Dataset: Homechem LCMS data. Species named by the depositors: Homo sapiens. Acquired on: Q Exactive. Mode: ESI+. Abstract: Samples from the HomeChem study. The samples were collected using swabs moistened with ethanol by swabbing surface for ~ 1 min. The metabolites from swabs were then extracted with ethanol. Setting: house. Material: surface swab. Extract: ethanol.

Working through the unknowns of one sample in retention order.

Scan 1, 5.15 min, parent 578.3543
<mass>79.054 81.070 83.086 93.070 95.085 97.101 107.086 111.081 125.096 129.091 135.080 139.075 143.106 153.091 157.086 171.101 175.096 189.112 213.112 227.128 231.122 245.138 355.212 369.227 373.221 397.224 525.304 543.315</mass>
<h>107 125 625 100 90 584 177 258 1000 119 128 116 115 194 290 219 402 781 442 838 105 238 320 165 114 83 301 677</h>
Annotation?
Best ion formula, uncertain: C28H52NO11+.
Peak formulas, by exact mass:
- 79.054 C6H7+
- 81.070 C6H9+
- 83.086 C6H11+
- 93.070 C7H9+
- 95.085 C7H11+
- 97.101 C7H13+
- 107.086 C8H11+
- 111.081 C7H11O+
- 129.091 C7H13O2+
- 139.075 C8H11O2+
- 143.106 C8H15O2+
- 153.091 C9H13O2+
- 157.086 C8H13O3+
- 171.101 C9H15O3+
- 175.096 C8H15O4+
- 189.112 C9H17O4+
- 213.112 C11H17O4+
- 227.128 C12H19O4+
- 231.122 C11H19O5+
- 245.138 C12H21O5+
- 355.212 C19H31O6+
- 369.227 C20H33O6+
- 373.221 C19H33O7+
- 525.304 C28H45O9+ (loss of 2 H2O + NH3)
- 543.315 C28H47O10+ (loss of H2O + NH3)

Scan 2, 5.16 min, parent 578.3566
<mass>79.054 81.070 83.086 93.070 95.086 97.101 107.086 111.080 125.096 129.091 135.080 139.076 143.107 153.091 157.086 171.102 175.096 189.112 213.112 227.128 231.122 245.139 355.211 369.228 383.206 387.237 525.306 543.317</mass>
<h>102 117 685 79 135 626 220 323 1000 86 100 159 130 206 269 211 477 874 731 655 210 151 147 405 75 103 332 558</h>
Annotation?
Best ion formula, uncertain: C28H52NO11+.
Peak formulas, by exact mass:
- 79.054 C6H7+
- 81.070 C6H9+
- 83.086 C6H11+
- 93.070 C7H9+
- 95.086 C7H11+
- 97.101 C7H13+
- 107.086 C8H11+
- 111.080 C7H11O+
- 129.091 C7H13O2+
- 139.076 C8H11O2+
- 143.107 C8H15O2+
- 153.091 C9H13O2+
- 157.086 C8H13O3+
- 171.102 C9H15O3+
- 175.096 C8H15O4+
- 189.112 C9H17O4+
- 213.112 C11H17O4+
- 227.128 C12H19O4+
- 231.122 C11H19O5+
- 245.139 C12H21O5+
- 355.211 C19H31O6+
- 369.228 C20H33O6+
- 387.237 C20H35O7+
- 525.306 C28H45O9+ (loss of 2 H2O + NH3)
- 543.317 C28H47O10+ (loss of H2O + NH3)

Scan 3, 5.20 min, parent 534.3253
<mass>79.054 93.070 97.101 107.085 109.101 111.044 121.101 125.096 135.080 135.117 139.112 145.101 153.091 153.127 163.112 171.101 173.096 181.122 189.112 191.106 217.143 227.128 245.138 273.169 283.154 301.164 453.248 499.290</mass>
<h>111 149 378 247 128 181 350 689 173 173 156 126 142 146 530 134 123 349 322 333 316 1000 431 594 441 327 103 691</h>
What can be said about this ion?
Precursor loses H2O + NH3 to 499.290. Low-mass fragments fit 163.112 C11H15O+, 153.127 C10H17O+, 145.101 C11H13+, 139.112 C9H15O+, 135.117 C10H15+, 121.101 C9H13+, 111.044 C6H7O2+, 109.101 C8H13+, 107.085 C8H11+, 97.101 C7H13+, 93.070 C7H9+, 79.054 C6H7+. Tentative formulas, best first: C30H48NO5S+, score 0.41; C26H48NO10+, score 0.17. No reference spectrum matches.

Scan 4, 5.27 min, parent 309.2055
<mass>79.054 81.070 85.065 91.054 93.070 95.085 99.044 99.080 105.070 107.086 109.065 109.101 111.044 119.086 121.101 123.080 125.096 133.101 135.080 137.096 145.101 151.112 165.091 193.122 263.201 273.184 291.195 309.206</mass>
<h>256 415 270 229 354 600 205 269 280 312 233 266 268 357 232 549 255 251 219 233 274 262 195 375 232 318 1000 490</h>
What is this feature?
A weak lead: FA 18:4;O2, C18H28O4, [M+H]+.
Peak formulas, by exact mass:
- 79.054 C6H7+
- 81.070 C6H9+
- 85.065 C5H9O+
- 91.054 C7H7+
- 93.070 C7H9+
- 95.085 C7H11+
- 99.044 C5H7O2+
- 99.080 C6H11O+
- 105.070 C8H9+
- 107.086 C8H11+
- 109.065 C7H9O+
- 109.101 C8H13+
- 111.044 C6H7O2+
- 119.086 C9H11+
- 121.101 C9H13+
- 123.080 C8H11O+
- 133.101 C10H13+
- 137.096 C9H13O+
- 145.101 C11H13+
- 151.112 C10H15O+
- 165.091 C10H13O2+
- 193.122 C12H17O2+
- 263.201 C17H27O2+ (loss of CH2O2)
- 273.184 C18H25O2+ (loss of 2 H2O)
- 291.195 C18H27O3+ (loss of H2O)
- 309.206 precursor

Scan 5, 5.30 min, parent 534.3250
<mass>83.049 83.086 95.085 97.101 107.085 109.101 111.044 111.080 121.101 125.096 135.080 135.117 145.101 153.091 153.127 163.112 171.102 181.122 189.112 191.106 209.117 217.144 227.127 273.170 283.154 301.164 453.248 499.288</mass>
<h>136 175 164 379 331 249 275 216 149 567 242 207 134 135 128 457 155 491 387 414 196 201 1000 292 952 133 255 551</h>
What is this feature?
Likely formula C26H44O10 ([M+NH4]+, ion C26H48NO10+). This scan alone may not settle the call.
Peak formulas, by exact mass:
- 83.049 C5H7O+
- 83.086 C6H11+
- 95.085 C7H11+
- 97.101 C7H13+
- 107.085 C8H11+
- 109.101 C8H13+
- 111.044 C6H7O2+
- 111.080 C7H11O+
- 121.101 C9H13+
- 135.117 C10H15+
- 145.101 C11H13+
- 153.091 C9H13O2+
- 153.127 C10H17O+
- 163.112 C11H15O+
- 171.102 C9H15O3+
- 181.122 C11H17O2+
- 189.112 C9H17O4+
- 191.106 C12H15O2+
- 209.117 C12H17O3+
- 217.144 C11H21O4+
- 227.127 C12H19O4+
- 273.170 C14H25O5+
- 283.154 C15H23O5+
- 301.164 C15H25O6+
- 453.248 C24H37O8+ (loss of C2H11NO2)
- 499.288 C26H43O9+ (loss of H2O + NH3)

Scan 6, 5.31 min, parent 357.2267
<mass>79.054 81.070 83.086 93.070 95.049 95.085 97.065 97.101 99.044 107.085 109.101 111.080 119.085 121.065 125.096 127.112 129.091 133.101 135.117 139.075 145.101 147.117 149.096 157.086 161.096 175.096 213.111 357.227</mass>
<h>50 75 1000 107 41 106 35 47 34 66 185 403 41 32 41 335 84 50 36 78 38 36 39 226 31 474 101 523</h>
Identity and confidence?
Best ion formula, uncertain: C19H33O6+. This scan alone may not settle the call.
Peak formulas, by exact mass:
- 79.054 C6H7+
- 81.070 C6H9+
- 83.086 C6H11+
- 93.070 C7H9+
- 95.049 C6H7O+
- 95.085 C7H11+
- 97.101 C7H13+
- 107.085 C8H11+
- 109.101 C8H13+
- 111.080 C7H11O+
- 119.085 C9H11+
- 127.112 C8H15O+
- 129.091 C7H13O2+
- 133.101 C10H13+
- 139.075 C8H11O2+
- 157.086 C8H13O3+
- 175.096 C8H15O4+
- 213.111 C11H17O4+
- 357.227 precursor

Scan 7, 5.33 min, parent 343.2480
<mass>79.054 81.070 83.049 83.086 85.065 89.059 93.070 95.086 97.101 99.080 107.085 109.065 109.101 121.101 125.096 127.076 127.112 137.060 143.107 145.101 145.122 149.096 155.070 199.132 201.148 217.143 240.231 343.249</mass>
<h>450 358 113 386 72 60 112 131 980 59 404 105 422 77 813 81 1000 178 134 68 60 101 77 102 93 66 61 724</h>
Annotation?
Best ion formula, uncertain: C19H35O5+.
Peak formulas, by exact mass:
- 79.054 C6H7+
- 81.070 C6H9+
- 83.049 C5H7O+
- 83.086 C6H11+
- 85.065 C5H9O+
- 93.070 C7H9+
- 95.086 C7H11+
- 97.101 C7H13+
- 99.080 C6H11O+
- 107.085 C8H11+
- 109.065 C7H9O+
- 109.101 C8H13+
- 121.101 C9H13+
- 127.076 C7H11O2+
- 127.112 C8H15O+
- 137.060 C8H9O2+
- 143.107 C8H15O2+
- 145.101 C11H13+
- 145.122 C8H17O2+
- 149.096 C10H13O+
- 155.070 C8H11O3+
- 199.132 C11H19O3+
- 201.148 C11H21O3+
- 217.143 C11H21O4+
- 343.249 precursor

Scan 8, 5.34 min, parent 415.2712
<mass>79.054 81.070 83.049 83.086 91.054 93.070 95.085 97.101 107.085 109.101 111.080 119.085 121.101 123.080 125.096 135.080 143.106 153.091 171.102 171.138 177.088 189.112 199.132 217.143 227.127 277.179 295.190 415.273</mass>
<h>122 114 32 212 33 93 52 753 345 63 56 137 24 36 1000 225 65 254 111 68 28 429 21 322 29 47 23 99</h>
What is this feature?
Low-mass fragments fit 171.138 C10H19O2+, 171.102 C9H15O3+, 143.106 C8H15O2+, 119.085 C9H11+, 111.080 C7H11O+, 109.101 C8H13+, 107.085 C8H11+, 97.101 C7H13+, 95.085 C7H11+, 93.070 C7H9+, 83.086 C6H11+, 81.070 C6H9+, 79.054 C6H7+. No formula scored well. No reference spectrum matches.
